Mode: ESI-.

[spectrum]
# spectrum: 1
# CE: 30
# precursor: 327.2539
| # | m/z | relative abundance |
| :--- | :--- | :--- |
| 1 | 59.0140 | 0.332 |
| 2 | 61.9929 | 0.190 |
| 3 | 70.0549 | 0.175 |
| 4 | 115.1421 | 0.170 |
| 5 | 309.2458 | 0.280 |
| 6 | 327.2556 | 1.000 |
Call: The ion is C19H35O4-. The spectrum may be mixed. Observed at 3.1 min.

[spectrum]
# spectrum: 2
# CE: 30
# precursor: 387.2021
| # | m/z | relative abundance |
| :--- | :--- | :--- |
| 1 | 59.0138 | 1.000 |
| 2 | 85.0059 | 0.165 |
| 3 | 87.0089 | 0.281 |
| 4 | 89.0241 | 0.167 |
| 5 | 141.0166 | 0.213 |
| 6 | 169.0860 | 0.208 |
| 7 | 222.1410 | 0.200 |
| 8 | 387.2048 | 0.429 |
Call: The ion is C19H31O8-. This scan alone may not settle the call. The spectrum may be mixed. Observed at 3.1 min.
Peak assignments: 387.2048 C19H31O8- precursor | 222.1410 C17H18-• | 89.0241 C3H5O3- | 87.0089 C3H3O3- | 59.0138 C2H3O2-

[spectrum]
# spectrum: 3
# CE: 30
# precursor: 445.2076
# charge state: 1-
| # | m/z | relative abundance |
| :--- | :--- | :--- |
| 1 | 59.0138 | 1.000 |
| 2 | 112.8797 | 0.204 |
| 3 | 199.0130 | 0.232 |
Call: Best ion formula, uncertain: C21H33O10-. This ion alone may not settle the call. The spectrum may be mixed. Observed at 3.1 min.
Peak assignments: 59.0138 C2H3O2-

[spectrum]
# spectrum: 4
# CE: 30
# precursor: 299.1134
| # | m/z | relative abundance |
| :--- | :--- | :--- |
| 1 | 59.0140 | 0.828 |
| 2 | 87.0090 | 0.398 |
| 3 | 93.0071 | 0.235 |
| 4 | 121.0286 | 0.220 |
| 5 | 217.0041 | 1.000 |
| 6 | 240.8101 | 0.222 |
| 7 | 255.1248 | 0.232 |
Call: Best ion formula, uncertain: C14H19O7-. This scan alone may not settle the call. The spectrum may be mixed. Observed at 3.1 min.

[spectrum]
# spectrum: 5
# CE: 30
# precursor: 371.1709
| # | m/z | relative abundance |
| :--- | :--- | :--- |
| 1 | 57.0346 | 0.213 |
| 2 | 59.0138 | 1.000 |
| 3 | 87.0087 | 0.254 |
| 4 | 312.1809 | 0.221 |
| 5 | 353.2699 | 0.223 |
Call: Best ion formula, uncertain: C18H27O8-. The spectrum may be mixed. Observed at 3.1 min.
Peak assignments: 87.0087 C3H3O3- | 59.0138 C2H3O2- | 57.0346 C3H5O-

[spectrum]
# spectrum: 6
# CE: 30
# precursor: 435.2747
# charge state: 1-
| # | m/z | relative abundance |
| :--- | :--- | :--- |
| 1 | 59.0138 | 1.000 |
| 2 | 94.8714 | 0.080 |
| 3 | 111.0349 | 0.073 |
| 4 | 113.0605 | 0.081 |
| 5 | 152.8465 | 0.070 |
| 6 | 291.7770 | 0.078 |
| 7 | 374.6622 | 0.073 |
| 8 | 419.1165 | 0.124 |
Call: The ion is C25H39O6-. This scan alone may not settle the call. The spectrum may be mixed. Observed at 3.1 min.
Peak assignments: 113.0605 C6H9O2- | 59.0138 C2H3O2-

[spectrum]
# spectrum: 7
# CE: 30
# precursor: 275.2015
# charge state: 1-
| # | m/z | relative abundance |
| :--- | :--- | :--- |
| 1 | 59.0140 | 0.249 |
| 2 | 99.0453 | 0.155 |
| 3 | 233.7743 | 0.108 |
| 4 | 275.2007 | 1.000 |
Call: Best ion formula, uncertain: C18H27O2-. Observed at 3.1 min.
Peak assignments: 275.2007 C18H27O2- precursor | 99.0453 C5H7O2- | 59.0140 C2H3O2-

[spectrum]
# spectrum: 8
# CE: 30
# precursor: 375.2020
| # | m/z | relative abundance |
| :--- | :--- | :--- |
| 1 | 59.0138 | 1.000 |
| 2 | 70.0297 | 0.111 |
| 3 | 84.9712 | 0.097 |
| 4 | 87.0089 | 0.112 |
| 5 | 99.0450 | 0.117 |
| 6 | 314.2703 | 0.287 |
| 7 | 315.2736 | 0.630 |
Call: The ion is C18H31O8-. This scan alone may not settle the call. The spectrum may be mixed. Observed at 3.1 min.
Peak assignments: 99.0450 C5H7O2- | 87.0089 C3H3O3- | 59.0138 C2H3O2-

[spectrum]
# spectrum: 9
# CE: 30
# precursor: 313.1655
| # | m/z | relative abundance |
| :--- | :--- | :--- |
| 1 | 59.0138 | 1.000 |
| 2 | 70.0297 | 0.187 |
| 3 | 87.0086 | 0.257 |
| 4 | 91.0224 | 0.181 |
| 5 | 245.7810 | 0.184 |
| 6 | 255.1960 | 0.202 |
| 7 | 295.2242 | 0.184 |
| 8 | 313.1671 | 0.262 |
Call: Best ion formula, uncertain: C16H25O6-. This scan alone may not settle the call. The spectrum may be mixed. Observed at 3.1 min.
Peak assignments: 313.1671 C16H25O6- precursor | 87.0086 C3H3O3- | 59.0138 C2H3O2-

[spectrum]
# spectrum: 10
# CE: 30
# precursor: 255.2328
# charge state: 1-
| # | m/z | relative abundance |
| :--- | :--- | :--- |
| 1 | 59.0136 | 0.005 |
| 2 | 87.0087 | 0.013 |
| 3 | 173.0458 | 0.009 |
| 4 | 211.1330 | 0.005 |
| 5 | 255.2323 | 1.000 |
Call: Best ion formula, uncertain: C16H31O2-. Observed at 3.1 min.

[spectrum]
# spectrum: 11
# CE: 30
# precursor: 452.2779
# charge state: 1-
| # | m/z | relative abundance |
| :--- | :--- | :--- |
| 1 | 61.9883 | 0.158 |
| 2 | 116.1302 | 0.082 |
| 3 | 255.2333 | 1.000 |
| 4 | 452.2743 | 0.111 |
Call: Best ion formula, uncertain: C21H43NO7P-. Observed at 3.1 min.
Peak assignments: 452.2743 C21H43NO7P- precursor | 255.2333 C16H31O2-

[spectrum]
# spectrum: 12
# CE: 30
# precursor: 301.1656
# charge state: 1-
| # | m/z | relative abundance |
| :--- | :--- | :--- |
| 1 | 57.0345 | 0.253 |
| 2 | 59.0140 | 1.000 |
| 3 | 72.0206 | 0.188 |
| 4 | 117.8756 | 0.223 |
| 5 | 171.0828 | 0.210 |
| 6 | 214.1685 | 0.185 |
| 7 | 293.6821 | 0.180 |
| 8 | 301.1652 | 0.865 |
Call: The ion is C15H25O6-. This scan alone may not settle the call. The spectrum may be mixed. Observed at 3.1 min.
Peak assignments: 301.1652 C15H25O6- precursor | 59.0140 C2H3O2- | 57.0345 C3H5O-

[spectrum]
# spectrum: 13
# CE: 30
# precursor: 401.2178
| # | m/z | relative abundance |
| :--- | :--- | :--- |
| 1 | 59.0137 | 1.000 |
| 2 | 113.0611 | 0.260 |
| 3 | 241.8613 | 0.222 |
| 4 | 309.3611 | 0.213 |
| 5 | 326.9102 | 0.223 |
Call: Best ion formula, uncertain: C20H33O8-. The spectrum may be mixed. Observed at 3.1 min.
Peak assignments: 113.0611 C6H9O2- | 59.0137 C2H3O2-

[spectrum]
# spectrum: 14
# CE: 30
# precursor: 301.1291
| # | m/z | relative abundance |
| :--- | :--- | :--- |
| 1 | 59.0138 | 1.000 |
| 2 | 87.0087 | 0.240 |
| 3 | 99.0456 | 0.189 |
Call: Best ion formula, uncertain: C14H21O7-. The spectrum may be mixed. Observed at 3.1 min.
Peak assignments: 99.0456 C5H7O2- | 87.0087 C3H3O3- | 59.0138 C2H3O2-

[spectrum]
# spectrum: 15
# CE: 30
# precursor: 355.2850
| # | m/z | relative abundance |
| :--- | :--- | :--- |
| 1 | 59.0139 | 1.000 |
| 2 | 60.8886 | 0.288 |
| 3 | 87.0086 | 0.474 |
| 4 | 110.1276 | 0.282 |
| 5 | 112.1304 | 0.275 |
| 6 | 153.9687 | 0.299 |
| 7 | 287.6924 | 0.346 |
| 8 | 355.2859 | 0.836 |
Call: Best ion formula, uncertain: C21H39O4-. The spectrum may be mixed. Observed at 3.1 min.

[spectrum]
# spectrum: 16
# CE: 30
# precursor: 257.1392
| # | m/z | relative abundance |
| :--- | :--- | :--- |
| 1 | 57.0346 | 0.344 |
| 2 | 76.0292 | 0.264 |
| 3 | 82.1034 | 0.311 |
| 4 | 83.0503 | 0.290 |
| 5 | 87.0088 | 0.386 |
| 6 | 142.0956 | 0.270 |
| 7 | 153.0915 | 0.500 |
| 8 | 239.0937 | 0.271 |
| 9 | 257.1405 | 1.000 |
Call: Best ion formula, uncertain: C13H21O5-. The spectrum may be mixed. Observed at 3.1 min.
Peak assignments: 257.1405 C13H21O5- precursor | 153.0915 C9H13O2- | 87.0088 C3H3O3- | 83.0503 C5H7O- | 57.0346 C3H5O-

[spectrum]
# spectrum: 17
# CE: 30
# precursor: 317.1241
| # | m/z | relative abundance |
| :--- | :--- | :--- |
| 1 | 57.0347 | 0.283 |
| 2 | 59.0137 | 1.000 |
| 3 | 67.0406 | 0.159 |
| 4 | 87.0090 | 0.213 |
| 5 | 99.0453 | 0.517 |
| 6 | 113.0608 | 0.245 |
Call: Best ion formula, uncertain: C14H21O8-. The spectrum may be mixed. Observed at 3.1 min.
Peak assignments: 113.0608 C6H9O2- | 99.0453 C5H7O2- | 87.0090 C3H3O3- | 59.0137 C2H3O2- | 57.0347 C3H5O-

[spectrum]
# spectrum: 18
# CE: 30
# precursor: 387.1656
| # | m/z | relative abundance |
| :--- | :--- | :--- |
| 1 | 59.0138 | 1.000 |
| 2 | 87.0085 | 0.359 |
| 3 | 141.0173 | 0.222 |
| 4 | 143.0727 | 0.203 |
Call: Best ion formula, uncertain: C18H27O9-. The spectrum may be mixed. Observed at 3.1 min.
Peak assignments: 87.0085 C3H3O3- | 59.0138 C2H3O2-

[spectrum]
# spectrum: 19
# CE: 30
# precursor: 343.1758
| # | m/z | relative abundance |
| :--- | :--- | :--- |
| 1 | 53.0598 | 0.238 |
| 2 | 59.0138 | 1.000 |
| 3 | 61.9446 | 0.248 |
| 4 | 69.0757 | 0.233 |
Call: Best ion formula, uncertain: C17H27O7-. The spectrum may be mixed. Observed at 3.1 min.
Peak assignments: 59.0138 C2H3O2-

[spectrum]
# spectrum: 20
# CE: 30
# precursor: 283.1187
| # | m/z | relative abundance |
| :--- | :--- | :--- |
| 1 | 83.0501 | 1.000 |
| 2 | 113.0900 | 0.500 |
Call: Best ion formula, uncertain: C14H19O6-. This scan alone may not settle the call. The spectrum may be mixed. Observed at 3.1 min.
Peak assignments: 83.0501 C5H7O-

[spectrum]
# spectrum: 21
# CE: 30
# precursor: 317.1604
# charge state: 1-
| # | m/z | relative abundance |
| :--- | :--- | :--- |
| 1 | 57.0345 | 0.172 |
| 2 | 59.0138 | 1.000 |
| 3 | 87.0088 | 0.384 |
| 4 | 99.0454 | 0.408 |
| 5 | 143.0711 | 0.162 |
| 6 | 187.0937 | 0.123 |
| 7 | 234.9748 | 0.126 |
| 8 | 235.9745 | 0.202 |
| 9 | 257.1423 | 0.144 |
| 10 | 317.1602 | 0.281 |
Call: Best ion formula, uncertain: C15H25O7-. Observed at 3.1 min.
Peak assignments: 317.1602 C15H25O7- precursor | 143.0711 C7H11O3- | 99.0454 C5H7O2- | 87.0088 C3H3O3- | 59.0138 C2H3O2- | 57.0345 C3H5O-

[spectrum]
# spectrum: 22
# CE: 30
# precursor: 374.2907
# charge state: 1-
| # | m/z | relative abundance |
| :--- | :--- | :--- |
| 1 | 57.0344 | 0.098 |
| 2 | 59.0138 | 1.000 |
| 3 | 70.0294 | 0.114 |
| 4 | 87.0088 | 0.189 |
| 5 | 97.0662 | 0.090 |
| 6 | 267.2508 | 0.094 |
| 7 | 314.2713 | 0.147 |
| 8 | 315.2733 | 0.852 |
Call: Best ion formula, uncertain: C20H40NO5-. Observed at 3.1 min.
Peak assignments: 97.0662 C6H9O- | 87.0088 C3H3O3- | 70.0294 C3H4NO- | 59.0138 C2H3O2- | 57.0344 C3H5O-

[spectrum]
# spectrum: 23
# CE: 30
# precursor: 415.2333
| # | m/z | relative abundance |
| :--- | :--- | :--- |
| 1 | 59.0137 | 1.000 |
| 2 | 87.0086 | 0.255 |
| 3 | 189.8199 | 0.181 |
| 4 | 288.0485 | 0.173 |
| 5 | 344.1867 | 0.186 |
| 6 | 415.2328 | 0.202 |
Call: Best ion formula, uncertain: C21H35O8-. The spectrum may be mixed. Observed at 3.1 min.
Peak assignments: 415.2328 C21H35O8- precursor | 87.0086 C3H3O3- | 59.0137 C2H3O2-

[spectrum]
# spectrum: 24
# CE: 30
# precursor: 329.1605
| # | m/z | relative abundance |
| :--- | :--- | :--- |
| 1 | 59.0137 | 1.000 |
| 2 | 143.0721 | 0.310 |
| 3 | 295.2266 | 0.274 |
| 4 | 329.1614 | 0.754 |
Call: Best ion formula, uncertain: C16H25O7-. This scan alone may not settle the call. Observed at 3.1 min.
Peak assignments: 329.1614 C16H25O7- precursor | 143.0721 C7H11O3- | 59.0137 C2H3O2-

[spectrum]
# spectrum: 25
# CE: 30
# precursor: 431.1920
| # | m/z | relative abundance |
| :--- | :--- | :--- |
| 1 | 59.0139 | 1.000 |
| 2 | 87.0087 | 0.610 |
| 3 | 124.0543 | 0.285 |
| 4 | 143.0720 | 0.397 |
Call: Best ion formula, uncertain: C20H31O10-. The spectrum may be mixed. Observed at 3.1 min.
Peak assignments: 143.0720 C7H11O3- | 87.0087 C3H3O3- | 59.0139 C2H3O2-

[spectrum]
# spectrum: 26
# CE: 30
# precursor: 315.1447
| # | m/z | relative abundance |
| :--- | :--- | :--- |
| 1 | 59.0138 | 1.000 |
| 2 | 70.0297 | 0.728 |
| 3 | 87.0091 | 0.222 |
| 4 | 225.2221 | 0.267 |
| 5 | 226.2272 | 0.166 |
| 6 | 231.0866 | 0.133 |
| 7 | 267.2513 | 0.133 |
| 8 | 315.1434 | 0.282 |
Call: Best ion formula, uncertain: C15H23O7-. This scan alone may not settle the call. The spectrum may be mixed. Observed at 3.1 min.
Peak assignments: 315.1434 C15H23O7- precursor | 231.0866 C10H15O6- loss of C5H8O | 87.0091 C3H3O3- | 59.0138 C2H3O2-

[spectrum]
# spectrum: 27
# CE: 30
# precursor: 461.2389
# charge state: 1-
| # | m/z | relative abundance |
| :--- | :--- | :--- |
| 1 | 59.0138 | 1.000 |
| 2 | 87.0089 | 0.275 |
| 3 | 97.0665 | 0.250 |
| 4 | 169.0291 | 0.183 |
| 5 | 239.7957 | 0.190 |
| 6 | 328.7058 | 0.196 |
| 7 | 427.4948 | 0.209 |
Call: Best ion formula, uncertain: C22H37O10-. The spectrum may be mixed. Observed at 3.1 min.
Peak assignments: 97.0665 C6H9O- | 87.0089 C3H3O3- | 59.0138 C2H3O2-

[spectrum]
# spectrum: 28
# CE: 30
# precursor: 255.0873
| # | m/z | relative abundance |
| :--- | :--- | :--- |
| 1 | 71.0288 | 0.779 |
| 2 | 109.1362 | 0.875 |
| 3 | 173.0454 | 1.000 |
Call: The ion is C12H15O6-. This scan alone may not settle the call. The spectrum may be mixed. Observed at 3.1 min.

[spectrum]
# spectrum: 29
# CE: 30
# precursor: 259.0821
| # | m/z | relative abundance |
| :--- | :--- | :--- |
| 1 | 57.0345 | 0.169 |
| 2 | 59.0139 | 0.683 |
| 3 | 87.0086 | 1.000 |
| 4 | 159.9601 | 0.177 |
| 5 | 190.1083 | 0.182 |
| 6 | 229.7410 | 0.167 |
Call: C11H15O7-; most likely C11H16O7 as [M-H]-. No structure assigned. The spectrum may be mixed. Observed at 3.1 min.
Peak assignments: 87.0086 C3H3O3- | 59.0139 C2H3O2- | 57.0345 C3H5O-

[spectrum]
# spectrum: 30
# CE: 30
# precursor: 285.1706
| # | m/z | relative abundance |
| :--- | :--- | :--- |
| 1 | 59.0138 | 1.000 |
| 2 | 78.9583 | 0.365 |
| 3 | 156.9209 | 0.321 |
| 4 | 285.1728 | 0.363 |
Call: Best ion formula, uncertain: C15H25O5-. The spectrum may be mixed. Observed at 3.1 min.
Peak assignments: 285.1728 C15H25O5- precursor | 59.0138 C2H3O2-

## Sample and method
Sample origin: Caenorhabditis elegans
Mass spectrometer: Thermo Orbitrap ID-X Tribrid
Genotype: osm-8(dr170) mutant
Material: whole worms (day 1 adults)
Medium: NGM plates with OP50, 51 mM NaCl
Method: negative mode lipidomics, C18
Time: day 1 adult
Sample: sample source: C.Elegans tissue
Project: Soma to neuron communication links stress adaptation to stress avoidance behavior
